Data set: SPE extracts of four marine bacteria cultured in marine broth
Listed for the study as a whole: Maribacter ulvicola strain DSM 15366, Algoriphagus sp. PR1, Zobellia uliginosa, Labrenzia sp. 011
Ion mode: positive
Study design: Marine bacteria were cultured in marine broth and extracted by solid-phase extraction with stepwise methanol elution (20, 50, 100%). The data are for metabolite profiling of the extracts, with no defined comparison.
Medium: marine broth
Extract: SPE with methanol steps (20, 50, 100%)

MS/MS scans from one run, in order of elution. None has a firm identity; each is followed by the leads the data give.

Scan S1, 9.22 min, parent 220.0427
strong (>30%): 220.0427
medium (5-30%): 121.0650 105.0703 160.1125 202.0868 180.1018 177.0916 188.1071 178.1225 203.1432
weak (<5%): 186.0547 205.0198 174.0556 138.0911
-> Losses from the precursor: H2S to 186.0547. By mass alone: 121.0650 C8H9O+, 105.0703 C8H9+. Formula: undetermined. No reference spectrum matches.

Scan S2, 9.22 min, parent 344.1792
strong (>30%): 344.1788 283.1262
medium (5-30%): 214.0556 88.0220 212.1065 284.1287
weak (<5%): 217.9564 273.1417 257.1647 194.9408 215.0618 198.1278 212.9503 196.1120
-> C19H26N3OS+; most likely C19H25N3OS as [M+H]+. No structure assigned. (p = 0.72).
Assigned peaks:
344.1788: C19H26N3OS+ precursor
283.1262: C17H19N2S+ (loss of C2H7NO)
273.1417: C16H21N2S+ (loss of C3H5NO)
257.1647: C16H21N2O+ (loss of C3H5NS)
214.0556: C12H10N2S+•
212.1065: C14H14NO+
198.1278: C14H16N+
88.0220: C3H6NS+
Ranked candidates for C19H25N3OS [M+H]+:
CN1CCC(O)(c2csc(CN3CCc4ccccc4C3)n2)CC1 0.10
CN(C)C(CN1c2ccccc2Sc2ccccc21)C[N+](C)(C)[O-] (in silico) 0.03
not listed 0.87

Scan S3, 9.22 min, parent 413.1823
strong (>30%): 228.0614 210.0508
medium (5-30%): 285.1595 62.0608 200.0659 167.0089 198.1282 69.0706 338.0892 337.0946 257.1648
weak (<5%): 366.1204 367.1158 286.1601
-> C21H25N4O5+; most likely C21H24N4O5 as [M+H]+. No structure assigned. (p = 0.72).
Assigned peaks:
285.1595: C17H21N2O2+
257.1648: C16H21N2O+
228.0614: C8H10N3O5+
210.0508: C8H8N3O4+
200.0659: C7H10N3O4+
198.1282: C14H16N+
69.0706: C5H9+
62.0608: C2H8NO+

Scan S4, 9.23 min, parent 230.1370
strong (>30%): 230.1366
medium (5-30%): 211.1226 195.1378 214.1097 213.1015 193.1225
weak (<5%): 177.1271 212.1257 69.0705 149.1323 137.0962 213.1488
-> By mass alone: 137.0962 C9H13O+. Formula: undetermined. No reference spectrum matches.

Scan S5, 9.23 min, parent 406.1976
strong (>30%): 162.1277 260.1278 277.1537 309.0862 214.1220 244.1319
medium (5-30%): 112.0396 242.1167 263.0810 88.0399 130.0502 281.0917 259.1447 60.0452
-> Best ion formula, uncertain: C20H28N3O6+. Class: Carboxylic acids and derivatives. (p = 0.69).
Assigned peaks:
277.1537: C15H21N2O3+
260.1278: C15H18NO3+
259.1447: C15H19N2O2+
244.1319: C15H18NO2+
242.1167: C15H16NO2+
214.1220: C14H16NO+
162.1277: C11H16N+
130.0502: C5H8NO3+
112.0396: C5H6NO2+
88.0399: C3H6NO2+
60.0452: C2H6NO+

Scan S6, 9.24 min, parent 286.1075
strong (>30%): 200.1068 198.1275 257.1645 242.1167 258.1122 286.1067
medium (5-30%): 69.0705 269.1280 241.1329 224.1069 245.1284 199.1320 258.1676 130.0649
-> C16H16NO4+; most likely C16H15NO4 as [M+H]+. No structure assigned. (p = 0.75).
Assigned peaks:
286.1067: C16H16NO4+ precursor
258.1122: C15H16NO3+ (loss of CO)
242.1167: C15H16NO2+ (loss of CO2)
224.1069: C15H14NO+ (loss of CH2O3)
200.1068: C13H14NO+ (loss of C3H2O3)
198.1275: C14H16N+ (loss of C2O4)
130.0649: C9H8N+
69.0705: C5H9+

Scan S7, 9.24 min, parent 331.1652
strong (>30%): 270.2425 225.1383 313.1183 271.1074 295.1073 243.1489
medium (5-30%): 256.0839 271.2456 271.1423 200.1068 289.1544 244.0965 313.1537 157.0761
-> C18H23N2O4+; most likely C18H22N2O4 as [M+H]+. No structure assigned.

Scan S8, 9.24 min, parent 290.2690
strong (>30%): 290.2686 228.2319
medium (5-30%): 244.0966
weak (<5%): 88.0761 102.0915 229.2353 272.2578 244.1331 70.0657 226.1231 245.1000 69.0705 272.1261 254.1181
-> C16H36NO3+; most likely C16H35NO3 as [M+H]+. No structure assigned. (p = 0.78).
Assigned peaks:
290.2686: C16H36NO3+ precursor
272.2578: C16H34NO2+ (loss of H2O)
228.2319: C14H30NO+ (loss of C2H6O2)
102.0915: C5H12NO+
88.0761: C4H10NO+
70.0657: C4H8N+
Ranked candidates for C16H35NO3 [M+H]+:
N,N-bis(2-hydroxyethyl)dodecan-1-amine oxide, CCCCCCCCCCCC[N+]([O-])(CCO)CCO 0.23
2-[decyl-[2-(2-hydroxyethoxy)ethyl]amino]ethanol, CCCCCCCCCCN(CCO)CCOCCO 0.21
1-[bis(2-hydroxyethyl)amino]dodecan-2-ol, CCCCCCCCCCC(O)CN(CCO)CCO 0.05
not listed 0.51

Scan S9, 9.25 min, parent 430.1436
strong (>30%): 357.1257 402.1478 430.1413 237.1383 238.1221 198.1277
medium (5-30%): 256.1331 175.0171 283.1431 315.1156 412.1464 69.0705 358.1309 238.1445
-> Losses from the precursor: CO to 402.1478. Formula candidates: C21H24N3O5S+ (score 0.55, explains 88%). Top candidate: [M+H]+ of C21H23N3O5S. Assuming C21H24N3O5S+: main product ions: 402.1478 C20H24N3O4S+, 357.1257 C19H21N2O3S+, 315.1156 C17H19N2O2S+, 283.1431 C17H19N2O2+, 237.1383 C16H17N2+, 198.1277 C14H16N+, 69.0705 C5H9+. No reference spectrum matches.

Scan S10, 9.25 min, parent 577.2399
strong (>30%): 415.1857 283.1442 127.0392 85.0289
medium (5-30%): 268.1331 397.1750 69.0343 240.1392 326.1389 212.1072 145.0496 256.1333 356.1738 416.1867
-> Losses from the precursor: C6H10O5 to 415.1857, C6H12O6 to 397.1750. By mass alone: 127.0392 C6H7O3+, 85.0289 C4H5O2+, 69.0343 C4H5O+. Formula candidates: C28H37N2O11+ (score 0.11, explains 95%). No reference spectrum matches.

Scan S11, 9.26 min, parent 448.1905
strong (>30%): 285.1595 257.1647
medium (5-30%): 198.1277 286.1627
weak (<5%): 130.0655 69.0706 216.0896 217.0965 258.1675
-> Best ion formula, uncertain: C22H30N3O5S+. (p = 0.52).
Assigned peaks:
285.1595: C17H21N2O2+
257.1647: C16H21N2O+
198.1277: C14H16N+
130.0655: C9H8N+

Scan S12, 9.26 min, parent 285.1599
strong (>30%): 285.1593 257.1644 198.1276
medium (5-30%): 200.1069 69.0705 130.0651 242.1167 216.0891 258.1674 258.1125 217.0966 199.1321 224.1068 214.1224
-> C17H21N2O2+; most likely C17H20N2O2 as [M+H]+. No structure assigned. (p = 0.86).
Assigned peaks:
285.1593: C17H21N2O2+ precursor
257.1644: C16H21N2O+ (loss of CO)
242.1167: C15H16NO2+ (loss of C2H5N)
224.1068: C15H14NO+ (loss of C2H7NO)
217.0966: C12H13N2O2+ (loss of C5H8)
216.0891: C12H12N2O2+•
214.1224: C14H16NO+ (loss of C3H5NO)
200.1069: C13H14NO+ (loss of C4H7NO)
198.1276: C14H16N+ (loss of C3H5NO2)
130.0651: C9H8N+
69.0705: C5H9+

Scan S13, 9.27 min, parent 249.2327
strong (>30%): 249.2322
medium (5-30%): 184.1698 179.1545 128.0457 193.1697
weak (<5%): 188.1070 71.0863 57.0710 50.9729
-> Losses from the precursor: C4H8 to 193.1697. By mass alone: 71.0863 C5H11+. Formula: undetermined. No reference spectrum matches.

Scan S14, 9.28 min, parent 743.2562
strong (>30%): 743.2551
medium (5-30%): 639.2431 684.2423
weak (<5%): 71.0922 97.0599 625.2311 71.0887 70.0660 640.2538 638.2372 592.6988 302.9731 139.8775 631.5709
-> By mass alone: 70.0660 C4H8N+. Often a marker: 70.0660 (proline immonium); isomers are possible. Formula: undetermined. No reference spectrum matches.

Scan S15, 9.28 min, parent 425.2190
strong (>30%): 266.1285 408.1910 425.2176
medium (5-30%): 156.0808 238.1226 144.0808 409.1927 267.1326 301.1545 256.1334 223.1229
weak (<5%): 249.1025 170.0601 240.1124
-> Best ion formula, uncertain: C23H29N4O4+. (p = 0.82).
Assigned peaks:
425.2176: C23H29N4O4+ precursor
408.1910: C23H26N3O4+ (loss of NH3)
301.1545: C17H21N2O3+
266.1285: C16H16N3O+
256.1334: C16H18NO2+
249.1025: C16H13N2O+
240.1124: C14H14N3O+
238.1226: C16H16NO+
223.1229: C15H15N2+
170.0601: C11H8NO+
156.0808: C11H10N+
144.0808: C10H10N+

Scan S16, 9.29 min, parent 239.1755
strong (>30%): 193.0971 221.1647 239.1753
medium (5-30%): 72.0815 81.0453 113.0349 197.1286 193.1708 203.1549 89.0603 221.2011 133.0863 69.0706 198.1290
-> Ion formula C13H23N2O2+; adduct and structure open. (p = 0.92).
Assigned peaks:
239.1753: C13H23N2O2+ precursor
221.1647: C13H21N2O+ (loss of H2O)
203.1549: C13H19N2+ (loss of 2 H2O)
197.1286: C10H17N2O2+ (loss of C3H6)
193.1708: C12H21N2+ (loss of CH2O2)
113.0349: C4H5N2O2+
81.0453: C4H5N2+
72.0815: C4H10N+
69.0706: C5H9+

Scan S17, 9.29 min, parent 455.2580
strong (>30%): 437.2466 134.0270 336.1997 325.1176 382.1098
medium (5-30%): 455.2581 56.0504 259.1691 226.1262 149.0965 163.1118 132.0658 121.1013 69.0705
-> Losses from the precursor: H2O to 437.2466. Formula candidates: C23H39N2O5S+ (score 0.53, explains 78%). Top candidate: [M+H]+ of C23H38N2O5S. Assuming C23H39N2O5S+: fragment formulas: 437.2466 C23H37N2O4S+, 336.1997 C19H30NO2S+, 259.1691 C17H23O2+, 226.1262 C12H20NOS+, 163.1118 C11H15O+, 149.0965 C10H13O+, 134.0270 C4H8NO2S+, 132.0658 C5H10NO3+, 121.1013 C9H13+, 69.0705 C5H9+, 56.0504 C3H6N+. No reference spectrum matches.

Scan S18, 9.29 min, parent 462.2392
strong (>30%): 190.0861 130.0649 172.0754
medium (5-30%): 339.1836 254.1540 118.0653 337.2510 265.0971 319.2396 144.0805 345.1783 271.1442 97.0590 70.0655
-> Best ion formula, uncertain: C27H32N3O4+. (p = 0.79).
Assigned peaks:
271.1442: C16H19N2O2+
265.0971: C16H13N2O2+
254.1540: C17H20NO+
190.0861: C11H12NO2+
172.0754: C11H10NO+
144.0805: C10H10N+
130.0649: C9H8N+
118.0653: C8H8N+
70.0655: C4H8N+
Ranked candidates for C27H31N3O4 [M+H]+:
CC(C)(C)OC(=O)CN1C(=O)C(NC(=O)CCc2c[nH]c3ccccc23)CCc2ccccc21 0.28
not listed 0.72

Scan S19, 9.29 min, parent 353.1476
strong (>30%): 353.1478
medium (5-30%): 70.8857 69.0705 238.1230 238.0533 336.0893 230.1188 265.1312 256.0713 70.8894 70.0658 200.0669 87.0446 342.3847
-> Ion formula C18H22N2NaO4+; adduct and structure open. Another ion of the same compound would help confirm this.

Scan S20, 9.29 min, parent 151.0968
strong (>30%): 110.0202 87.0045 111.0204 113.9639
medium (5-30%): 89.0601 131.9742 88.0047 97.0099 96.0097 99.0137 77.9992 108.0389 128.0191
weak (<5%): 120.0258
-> Best ion formula, uncertain: C6H15O4+. Much of the strong signal is not assigned to this ion.

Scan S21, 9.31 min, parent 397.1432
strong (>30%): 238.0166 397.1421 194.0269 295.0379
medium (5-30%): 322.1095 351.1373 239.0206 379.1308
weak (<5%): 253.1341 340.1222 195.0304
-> C18H25N2O6S+; most likely C18H24N2O6S as [M+H]+. No structure assigned. (p = 0.70).
Assigned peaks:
397.1421: C18H25N2O6S+ precursor
379.1308: C18H23N2O5S+ (loss of H2O)
351.1373: C17H23N2O4S+ (loss of CH2O2)
322.1095: C16H20NO4S+ (loss of C2H5NO2)
295.0379: C12H11N2O5S+
238.0166: C10H8NO4S+
194.0269: C9H8NO2S+

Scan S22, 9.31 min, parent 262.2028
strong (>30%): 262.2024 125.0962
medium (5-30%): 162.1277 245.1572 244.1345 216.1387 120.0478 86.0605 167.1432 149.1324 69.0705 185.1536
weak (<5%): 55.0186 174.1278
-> By mass alone: 86.0605 C4H8NO+, 69.0705 C5H9+, 55.0186 C3H3O+. Formula: undetermined. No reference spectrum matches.

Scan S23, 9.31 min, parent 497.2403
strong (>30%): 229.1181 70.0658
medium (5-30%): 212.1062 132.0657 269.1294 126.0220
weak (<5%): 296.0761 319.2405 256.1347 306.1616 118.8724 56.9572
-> By mass alone: 132.0657 C5H10NO3+, 70.0658 C4H8N+. Often a marker: 70.0658 (proline immonium); isomers are possible. Formula: undetermined. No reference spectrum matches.

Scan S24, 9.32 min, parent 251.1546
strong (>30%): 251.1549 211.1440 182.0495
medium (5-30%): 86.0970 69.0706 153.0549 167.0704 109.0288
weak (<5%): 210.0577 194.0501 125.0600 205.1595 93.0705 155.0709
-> By mass alone: 93.0705 C7H9+, 86.0970 C5H12N+, 69.0706 C5H9+. Often a marker: 86.0970 (leucine or isoleucine immonium); isomers are possible. Formula: undetermined. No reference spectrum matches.

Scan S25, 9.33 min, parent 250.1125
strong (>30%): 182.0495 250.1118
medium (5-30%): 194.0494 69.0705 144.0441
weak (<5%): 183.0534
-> [M+H]+ of C11H15N5S; best candidate, uncertain: N-(3-methylbut-2-enyl)-2-methylsulfanyl-7H-purin-6-amine, CSc1nc(NCC=C(C)C)c2[nH]cnc2n1. (p = 0.62).
Assigned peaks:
250.1118: C11H16N5S+ precursor
194.0494: C7H8N5S+ (loss of C4H8)
182.0495: C6H8N5S+ (loss of C5H8)
69.0705: C5H9+
Ranked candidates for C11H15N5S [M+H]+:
N-(3-methylbut-2-enyl)-2-methylsulfanyl-7H-purin-6-amine, CSc1nc(NCC=C(C)C)c2[nH]cnc2n1 0.62
not listed 0.38

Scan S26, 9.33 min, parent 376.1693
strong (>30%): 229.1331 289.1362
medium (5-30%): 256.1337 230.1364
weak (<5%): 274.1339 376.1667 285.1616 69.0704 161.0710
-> Formula candidates: C19H26N3O3S+ (score 0.66, explains 83%). Top candidate: [M+H]+ of C19H25N3O3S. Assuming C19H26N3O3S+: fragment formulas: 289.1362 C16H21N2OS+, 256.1337 C16H18NO2+, 229.1331 C14H17N2O+. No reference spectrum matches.

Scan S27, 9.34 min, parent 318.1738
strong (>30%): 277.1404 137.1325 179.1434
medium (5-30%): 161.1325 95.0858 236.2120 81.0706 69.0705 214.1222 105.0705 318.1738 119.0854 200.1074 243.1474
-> By mass alone: 161.1325 C12H17+, 137.1325 C10H17+, 119.0854 C9H11+, 105.0705 C8H9+, 95.0858 C7H11+, 81.0706 C6H9+, 69.0705 C5H9+. Formula: undetermined. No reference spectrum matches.

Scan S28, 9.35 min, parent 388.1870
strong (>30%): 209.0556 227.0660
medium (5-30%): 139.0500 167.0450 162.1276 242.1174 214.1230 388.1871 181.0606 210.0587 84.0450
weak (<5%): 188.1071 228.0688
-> C20H26N3O5+; most likely C20H25N3O5 as [M+H]+. No structure assigned. (p = 0.77).
Assigned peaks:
388.1871: C20H26N3O5+ precursor
242.1174: C15H16NO2+
227.0660: C9H11N2O5+
214.1230: C14H16NO+
209.0556: C9H9N2O4+
188.1071: C12H14NO+
181.0606: C8H9N2O3+
167.0450: C7H7N2O3+
162.1276: C11H16N+
139.0500: C6H7N2O2+
84.0450: C4H6NO+

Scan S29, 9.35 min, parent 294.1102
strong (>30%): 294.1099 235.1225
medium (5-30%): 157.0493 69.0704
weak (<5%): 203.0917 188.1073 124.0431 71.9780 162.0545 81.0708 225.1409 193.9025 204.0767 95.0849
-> Ion formula C16H17NNaO3+; adduct and structure open. Another ion of the same compound would help confirm this.
